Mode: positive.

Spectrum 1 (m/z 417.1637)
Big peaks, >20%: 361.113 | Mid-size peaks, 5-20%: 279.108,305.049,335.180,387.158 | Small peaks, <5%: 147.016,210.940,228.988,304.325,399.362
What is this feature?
Composition C19H31O6P2+; not identified further. This scan alone may not settle the call. tR 50.8 min.

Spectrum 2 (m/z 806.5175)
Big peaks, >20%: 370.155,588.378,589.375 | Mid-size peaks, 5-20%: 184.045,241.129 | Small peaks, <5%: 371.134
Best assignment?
Ion C48H69N3NaO6+, likely [M+Na]+ of C48H69N3O6; structure open. This scan alone may not settle the call. tR 50.8 min.
Possible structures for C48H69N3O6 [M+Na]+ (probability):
  Irganox 3114, CC(C)(C)c1cc(Cn2c(=O)n(Cc3cc(C(C)(C)C)c(O)c(C(C)(C)C)c3)c(=O)n(Cc3cc(C(C)(C)C)c(O)c(C(C)(C)C)c3)c2=O)cc(C(C)(C)C)c1O: 30%
  none of these: 70%
Peak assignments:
  371.134 C24H19O4+

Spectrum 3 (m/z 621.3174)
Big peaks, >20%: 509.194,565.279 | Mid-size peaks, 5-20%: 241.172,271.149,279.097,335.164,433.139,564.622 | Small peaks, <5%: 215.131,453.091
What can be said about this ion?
Composition C33H51O7P2+; not identified further. This scan alone may not settle the call. tR 51.0 min.

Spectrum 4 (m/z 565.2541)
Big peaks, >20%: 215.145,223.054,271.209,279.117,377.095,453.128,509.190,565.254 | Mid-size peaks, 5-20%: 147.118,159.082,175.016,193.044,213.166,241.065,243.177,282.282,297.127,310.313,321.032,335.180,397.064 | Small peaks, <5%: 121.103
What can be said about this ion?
Tentative composition C29H43O7P2+. tR 51.0 min.
Peak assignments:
  565.254 C29H43O7P2+ (precursor)
  509.190 C25H35O7P2+ (C4H8 lost)
  453.128 C21H27O7P2+
  397.064 C17H19O7P2+
  377.095 C15H23O7P2+
  321.032 C11H15O7P2+
  271.209 C19H27O+
  243.177 C17H23O+
  215.145 C15H19O+
  213.166 C16H21+
  175.016 C6H8O4P+
  159.082 C11H11O+
  147.118 C11H15+
  121.103 C9H13+

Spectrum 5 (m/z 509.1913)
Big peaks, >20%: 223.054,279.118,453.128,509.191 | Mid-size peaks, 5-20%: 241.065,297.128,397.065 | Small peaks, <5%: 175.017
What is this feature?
Likely metal adduct ion. tR 51.1 min.

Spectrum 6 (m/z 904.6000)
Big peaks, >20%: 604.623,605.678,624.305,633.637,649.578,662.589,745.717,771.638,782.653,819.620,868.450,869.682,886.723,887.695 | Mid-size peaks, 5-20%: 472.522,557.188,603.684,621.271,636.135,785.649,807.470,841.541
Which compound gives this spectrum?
Tentative composition C47H87NO13P+. tR 51.2 min.

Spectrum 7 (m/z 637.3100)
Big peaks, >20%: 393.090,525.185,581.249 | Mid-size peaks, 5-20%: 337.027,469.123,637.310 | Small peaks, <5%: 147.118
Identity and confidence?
Precursor loses C4H8 to 581.249. Formula candidates: C29H49O15+ (100% of fragment height). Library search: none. tR 51.2 min.

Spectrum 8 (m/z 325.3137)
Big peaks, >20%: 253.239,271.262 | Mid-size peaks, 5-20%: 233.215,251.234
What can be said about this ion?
Composition C21H41O2+; not identified further. This scan alone may not settle the call. tR 51.2 min.

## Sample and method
Source: Mus musculus
Mass spectrometer: LTQ Orbitrap Velos
Study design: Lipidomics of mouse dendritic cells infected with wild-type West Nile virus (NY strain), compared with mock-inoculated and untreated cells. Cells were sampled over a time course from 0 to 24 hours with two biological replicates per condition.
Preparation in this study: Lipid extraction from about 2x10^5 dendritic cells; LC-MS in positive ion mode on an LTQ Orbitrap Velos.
This injection: method: lipidomics, positive mode, LTQ Orbitrap Velos; material: dendritic cells; treatment: West Nile virus wild type (WNV-NY); time: 12 h
Data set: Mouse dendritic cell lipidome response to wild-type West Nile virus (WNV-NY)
Keywords: omics, proteomics, West Nile virus
